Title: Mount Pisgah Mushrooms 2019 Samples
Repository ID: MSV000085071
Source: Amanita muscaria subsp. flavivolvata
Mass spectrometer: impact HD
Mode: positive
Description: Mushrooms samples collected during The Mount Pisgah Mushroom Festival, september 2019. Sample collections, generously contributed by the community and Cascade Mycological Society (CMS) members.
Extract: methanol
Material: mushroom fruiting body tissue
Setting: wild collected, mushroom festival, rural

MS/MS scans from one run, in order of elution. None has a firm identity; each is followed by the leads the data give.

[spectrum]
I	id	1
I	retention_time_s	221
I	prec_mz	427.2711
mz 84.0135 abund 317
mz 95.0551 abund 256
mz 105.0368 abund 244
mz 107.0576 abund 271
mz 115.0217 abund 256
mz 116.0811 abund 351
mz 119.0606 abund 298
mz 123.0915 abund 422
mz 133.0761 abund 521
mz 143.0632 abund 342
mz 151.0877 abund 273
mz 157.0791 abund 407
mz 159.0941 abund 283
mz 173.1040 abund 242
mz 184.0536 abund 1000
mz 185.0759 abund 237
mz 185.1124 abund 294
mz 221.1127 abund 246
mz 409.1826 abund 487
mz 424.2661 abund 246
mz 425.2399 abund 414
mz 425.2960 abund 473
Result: Fragments with one fitting formula: 133.0761 C8H9N2+, 123.0915 C7H11N2+, 119.0606 C7H7N2+, 116.0811 C4H10N3O+.

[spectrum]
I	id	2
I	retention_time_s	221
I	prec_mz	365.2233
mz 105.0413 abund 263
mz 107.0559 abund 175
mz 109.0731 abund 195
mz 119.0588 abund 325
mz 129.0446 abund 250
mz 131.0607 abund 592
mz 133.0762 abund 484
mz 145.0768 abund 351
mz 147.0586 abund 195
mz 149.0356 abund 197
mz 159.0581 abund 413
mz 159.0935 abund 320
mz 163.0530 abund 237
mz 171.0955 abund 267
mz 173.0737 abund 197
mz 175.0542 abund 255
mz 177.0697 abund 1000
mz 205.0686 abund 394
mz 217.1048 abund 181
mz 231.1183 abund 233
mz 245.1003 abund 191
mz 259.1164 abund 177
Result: Ion formula probably C23H29N2O2+. Some main peaks are unassigned, so the spectrum may be mixed.

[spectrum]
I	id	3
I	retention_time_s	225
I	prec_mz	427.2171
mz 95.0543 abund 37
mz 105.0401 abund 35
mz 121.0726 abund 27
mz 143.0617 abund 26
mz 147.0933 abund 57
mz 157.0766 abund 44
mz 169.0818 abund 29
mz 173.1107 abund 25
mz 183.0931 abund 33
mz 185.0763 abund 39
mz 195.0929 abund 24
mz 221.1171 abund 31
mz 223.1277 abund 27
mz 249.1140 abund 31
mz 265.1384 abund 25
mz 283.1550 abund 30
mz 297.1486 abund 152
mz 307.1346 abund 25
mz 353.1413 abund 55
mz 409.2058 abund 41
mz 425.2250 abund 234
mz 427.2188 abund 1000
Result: Losses from the precursor: H2O to 409.2058.

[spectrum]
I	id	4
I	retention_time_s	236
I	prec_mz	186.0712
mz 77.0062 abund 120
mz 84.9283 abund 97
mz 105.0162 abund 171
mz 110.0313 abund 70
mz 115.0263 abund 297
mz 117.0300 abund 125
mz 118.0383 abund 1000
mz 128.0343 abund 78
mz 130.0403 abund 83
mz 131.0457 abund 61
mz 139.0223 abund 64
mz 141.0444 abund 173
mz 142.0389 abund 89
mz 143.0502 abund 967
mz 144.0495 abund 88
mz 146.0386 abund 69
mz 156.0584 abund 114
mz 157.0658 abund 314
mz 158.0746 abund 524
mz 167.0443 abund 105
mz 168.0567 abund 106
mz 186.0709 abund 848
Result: No annotation.

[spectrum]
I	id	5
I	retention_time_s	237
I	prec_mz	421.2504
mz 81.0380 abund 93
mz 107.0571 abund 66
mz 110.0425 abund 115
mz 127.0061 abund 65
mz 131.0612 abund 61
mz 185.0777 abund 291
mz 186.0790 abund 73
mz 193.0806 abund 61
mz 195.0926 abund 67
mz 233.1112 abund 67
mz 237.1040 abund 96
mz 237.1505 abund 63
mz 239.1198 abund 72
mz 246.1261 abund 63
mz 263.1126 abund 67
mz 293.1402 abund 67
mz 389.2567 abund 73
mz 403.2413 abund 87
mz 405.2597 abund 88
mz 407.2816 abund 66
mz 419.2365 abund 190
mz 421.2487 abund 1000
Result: Unknown.

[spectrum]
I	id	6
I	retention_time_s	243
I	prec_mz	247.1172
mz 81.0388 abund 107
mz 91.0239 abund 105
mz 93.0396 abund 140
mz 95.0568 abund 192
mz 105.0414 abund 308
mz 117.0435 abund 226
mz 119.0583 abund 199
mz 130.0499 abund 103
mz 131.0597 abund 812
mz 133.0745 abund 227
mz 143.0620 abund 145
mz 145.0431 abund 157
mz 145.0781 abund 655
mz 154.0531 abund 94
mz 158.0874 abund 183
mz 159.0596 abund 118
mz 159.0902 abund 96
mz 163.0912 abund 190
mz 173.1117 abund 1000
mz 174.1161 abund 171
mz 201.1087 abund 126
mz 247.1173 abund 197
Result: Fragments with one fitting formula: 131.0597 C8H7N2+.

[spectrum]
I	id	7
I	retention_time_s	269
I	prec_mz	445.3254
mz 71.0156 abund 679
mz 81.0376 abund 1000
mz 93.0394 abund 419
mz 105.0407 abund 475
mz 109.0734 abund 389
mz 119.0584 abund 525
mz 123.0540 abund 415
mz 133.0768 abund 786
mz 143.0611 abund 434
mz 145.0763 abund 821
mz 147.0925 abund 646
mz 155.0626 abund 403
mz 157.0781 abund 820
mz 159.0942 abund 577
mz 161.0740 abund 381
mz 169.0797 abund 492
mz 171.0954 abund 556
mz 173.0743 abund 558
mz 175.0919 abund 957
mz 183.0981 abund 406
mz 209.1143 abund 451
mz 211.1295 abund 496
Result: Fragments with one fitting formula: 145.0763 C9H9N2+.

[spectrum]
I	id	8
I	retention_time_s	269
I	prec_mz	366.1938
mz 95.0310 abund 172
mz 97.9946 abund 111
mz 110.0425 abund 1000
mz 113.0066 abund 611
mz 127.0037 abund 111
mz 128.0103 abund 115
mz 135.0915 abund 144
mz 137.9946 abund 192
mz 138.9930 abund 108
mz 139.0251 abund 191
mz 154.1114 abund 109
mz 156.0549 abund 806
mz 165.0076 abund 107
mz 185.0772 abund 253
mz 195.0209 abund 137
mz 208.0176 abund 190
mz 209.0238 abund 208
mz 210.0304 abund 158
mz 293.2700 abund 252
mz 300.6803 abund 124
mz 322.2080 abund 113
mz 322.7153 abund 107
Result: Fragments with one fitting formula: 156.0549 C9H6N3+, 135.0915 C8H11N2+.

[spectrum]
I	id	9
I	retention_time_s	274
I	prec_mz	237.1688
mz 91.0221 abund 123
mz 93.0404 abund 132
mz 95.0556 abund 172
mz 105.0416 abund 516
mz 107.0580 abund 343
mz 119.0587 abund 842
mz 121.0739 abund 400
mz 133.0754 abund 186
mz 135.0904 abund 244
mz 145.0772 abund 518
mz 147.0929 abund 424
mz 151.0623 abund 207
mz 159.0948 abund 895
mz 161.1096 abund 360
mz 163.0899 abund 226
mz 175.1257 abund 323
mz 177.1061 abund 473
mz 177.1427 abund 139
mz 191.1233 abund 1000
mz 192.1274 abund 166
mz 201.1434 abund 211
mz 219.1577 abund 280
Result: Losses from the precursor: H2O to 219.1577. Fragments with one fitting formula: 133.0754 C8H9N2+.

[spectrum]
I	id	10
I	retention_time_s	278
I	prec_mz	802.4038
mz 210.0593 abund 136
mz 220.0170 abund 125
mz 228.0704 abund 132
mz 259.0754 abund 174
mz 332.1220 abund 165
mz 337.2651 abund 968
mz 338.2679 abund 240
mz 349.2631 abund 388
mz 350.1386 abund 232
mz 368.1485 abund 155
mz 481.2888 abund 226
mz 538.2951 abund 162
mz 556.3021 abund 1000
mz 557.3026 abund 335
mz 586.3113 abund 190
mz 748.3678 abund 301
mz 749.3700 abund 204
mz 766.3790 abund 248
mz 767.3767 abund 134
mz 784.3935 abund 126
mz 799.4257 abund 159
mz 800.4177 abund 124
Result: Losses from the precursor: H2O to 784.3935, 2 H2O to 766.3790, 3 H2O to 748.3678.

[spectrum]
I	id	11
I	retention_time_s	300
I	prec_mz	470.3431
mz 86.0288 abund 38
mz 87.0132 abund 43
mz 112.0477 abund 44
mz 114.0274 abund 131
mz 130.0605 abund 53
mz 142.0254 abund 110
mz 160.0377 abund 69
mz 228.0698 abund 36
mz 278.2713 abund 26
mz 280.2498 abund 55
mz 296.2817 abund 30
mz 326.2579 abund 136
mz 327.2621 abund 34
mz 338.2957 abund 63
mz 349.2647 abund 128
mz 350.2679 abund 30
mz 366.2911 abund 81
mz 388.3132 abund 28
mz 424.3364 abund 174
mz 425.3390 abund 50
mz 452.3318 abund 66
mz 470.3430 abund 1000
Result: Losses from the precursor: H2O to 452.3318, CH2O2 to 424.3364.

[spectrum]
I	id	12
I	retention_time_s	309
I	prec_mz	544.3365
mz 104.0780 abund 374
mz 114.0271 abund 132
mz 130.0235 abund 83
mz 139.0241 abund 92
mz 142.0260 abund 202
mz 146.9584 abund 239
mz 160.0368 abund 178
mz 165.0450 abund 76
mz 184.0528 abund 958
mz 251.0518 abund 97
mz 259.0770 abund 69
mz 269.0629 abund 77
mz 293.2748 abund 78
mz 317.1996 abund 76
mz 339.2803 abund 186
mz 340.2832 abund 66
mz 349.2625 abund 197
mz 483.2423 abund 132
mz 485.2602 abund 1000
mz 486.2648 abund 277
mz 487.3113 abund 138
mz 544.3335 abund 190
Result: Losses from the precursor: C3H9N to 485.2602.

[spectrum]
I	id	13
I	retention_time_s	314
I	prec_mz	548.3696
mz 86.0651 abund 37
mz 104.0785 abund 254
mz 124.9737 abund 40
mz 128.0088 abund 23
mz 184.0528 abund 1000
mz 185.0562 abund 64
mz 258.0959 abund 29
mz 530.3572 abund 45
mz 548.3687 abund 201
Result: Ranked ion formulas (unconfirmed): C30H50N3O6+ 0.46.

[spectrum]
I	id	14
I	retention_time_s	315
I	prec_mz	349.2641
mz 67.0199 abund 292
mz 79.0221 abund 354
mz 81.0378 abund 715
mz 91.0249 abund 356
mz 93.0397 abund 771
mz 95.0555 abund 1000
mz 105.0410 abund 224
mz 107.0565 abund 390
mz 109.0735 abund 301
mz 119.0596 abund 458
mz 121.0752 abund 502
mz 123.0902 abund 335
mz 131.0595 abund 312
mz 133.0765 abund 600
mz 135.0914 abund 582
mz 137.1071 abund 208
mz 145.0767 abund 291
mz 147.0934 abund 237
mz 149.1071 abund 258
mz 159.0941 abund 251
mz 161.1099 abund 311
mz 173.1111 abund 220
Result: Fragments with one fitting formula: 149.1071 C9H13N2+, 137.1071 C8H13N2+, 135.0914 C8H11N2+, 131.0595 C8H7N2+, 121.0752 C7H9N2+, 119.0596 C7H7N2+.

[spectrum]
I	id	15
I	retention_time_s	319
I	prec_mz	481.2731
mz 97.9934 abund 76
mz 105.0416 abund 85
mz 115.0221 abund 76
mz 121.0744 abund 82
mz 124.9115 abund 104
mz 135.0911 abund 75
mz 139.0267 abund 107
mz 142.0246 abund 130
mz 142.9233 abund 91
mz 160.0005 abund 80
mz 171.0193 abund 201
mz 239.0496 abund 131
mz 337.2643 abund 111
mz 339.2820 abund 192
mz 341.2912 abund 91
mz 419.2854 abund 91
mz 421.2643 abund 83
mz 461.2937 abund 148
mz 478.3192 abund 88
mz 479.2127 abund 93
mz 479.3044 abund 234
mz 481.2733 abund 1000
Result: Fragments with one fitting formula: 135.0911 C8H11N2+.

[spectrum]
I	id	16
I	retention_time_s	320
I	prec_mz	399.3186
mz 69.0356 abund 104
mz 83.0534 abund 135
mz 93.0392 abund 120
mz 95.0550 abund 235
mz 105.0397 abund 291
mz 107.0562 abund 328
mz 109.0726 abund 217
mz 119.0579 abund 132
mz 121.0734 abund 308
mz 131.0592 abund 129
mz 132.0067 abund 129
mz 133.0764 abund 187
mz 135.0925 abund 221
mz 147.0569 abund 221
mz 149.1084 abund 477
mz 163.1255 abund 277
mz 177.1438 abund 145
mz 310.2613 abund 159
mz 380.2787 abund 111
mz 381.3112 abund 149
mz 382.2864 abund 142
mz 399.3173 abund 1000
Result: Fragments with one fitting formula: 133.0764 C8H9N2+.

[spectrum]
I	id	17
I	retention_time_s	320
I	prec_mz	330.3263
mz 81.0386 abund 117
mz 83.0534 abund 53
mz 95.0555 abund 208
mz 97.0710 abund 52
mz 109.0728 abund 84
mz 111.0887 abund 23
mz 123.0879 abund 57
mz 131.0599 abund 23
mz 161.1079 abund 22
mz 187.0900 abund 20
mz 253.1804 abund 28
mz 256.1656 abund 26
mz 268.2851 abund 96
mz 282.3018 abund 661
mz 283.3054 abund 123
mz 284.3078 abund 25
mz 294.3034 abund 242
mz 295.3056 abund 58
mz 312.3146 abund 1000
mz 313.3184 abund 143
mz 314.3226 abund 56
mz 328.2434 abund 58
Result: Losses from the precursor: H2O to 312.3146, 2 H2O to 294.3034.

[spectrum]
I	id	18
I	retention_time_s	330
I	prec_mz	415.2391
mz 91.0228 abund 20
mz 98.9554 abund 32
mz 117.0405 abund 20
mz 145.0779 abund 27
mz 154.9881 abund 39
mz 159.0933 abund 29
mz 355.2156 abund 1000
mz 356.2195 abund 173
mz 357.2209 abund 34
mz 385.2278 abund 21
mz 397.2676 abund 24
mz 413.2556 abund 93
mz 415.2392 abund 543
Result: Ion formula probably C27H31N2O2+.
Peaks:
- 415.2392 C27H31N2O2+ (precursor)
- 355.2156 C25H27N2+ loss of C2H4O2

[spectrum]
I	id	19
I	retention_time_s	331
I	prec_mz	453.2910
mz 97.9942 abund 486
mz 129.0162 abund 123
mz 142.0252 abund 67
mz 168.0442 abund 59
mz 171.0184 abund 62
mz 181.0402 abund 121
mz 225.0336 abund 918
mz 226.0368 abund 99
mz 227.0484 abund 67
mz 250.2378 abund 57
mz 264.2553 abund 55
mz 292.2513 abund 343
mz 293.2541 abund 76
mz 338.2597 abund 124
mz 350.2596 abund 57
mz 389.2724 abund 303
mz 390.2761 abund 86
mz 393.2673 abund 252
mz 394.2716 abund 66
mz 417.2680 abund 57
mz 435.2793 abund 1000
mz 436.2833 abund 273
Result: Ranked ion formulas (unconfirmed): C23H41N4O3S+ 0.38. Losses from the precursor: H2O to 435.2793, C2H4O2 to 393.2673, CH2O2 + H2O to 389.2724.

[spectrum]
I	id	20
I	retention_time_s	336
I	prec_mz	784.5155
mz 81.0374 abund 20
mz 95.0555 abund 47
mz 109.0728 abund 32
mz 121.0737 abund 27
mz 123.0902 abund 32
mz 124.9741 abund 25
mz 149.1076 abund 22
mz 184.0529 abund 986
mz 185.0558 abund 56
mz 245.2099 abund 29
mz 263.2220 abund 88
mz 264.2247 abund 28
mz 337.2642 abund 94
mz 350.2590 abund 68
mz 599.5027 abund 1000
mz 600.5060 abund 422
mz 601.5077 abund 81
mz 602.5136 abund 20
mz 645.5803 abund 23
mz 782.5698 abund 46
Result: Tentatively the lipid PS 34:1 (C40H76NO10P, [M+Na]+). This ion alone may not settle the call.
Peaks:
- 263.2220 C14H31O4+

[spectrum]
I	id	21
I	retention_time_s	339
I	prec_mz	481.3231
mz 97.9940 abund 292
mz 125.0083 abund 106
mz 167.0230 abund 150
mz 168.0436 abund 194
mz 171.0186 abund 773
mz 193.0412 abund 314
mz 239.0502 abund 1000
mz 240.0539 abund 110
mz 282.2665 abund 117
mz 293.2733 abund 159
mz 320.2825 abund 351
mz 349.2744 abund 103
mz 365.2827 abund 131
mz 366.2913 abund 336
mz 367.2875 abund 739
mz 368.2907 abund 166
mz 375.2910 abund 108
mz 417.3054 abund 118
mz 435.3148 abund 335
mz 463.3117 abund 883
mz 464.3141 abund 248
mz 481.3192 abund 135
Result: Losses from the precursor: H2O to 463.3117, CH2O2 to 435.3148, CH2O2 + H2O to 417.3054.

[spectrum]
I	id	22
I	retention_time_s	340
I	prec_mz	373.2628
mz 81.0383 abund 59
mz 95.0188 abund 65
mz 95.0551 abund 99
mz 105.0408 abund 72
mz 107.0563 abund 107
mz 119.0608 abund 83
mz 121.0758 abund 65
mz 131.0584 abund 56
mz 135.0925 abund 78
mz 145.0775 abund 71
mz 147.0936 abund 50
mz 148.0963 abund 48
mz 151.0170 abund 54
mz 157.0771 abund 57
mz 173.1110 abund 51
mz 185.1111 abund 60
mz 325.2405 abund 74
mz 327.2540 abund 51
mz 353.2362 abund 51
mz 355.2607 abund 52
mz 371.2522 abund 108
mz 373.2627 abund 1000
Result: Fragments with one fitting formula: 148.0963 C6H14NO3+, 121.0758 C7H9N2+, 119.0608 C7H7N2+.
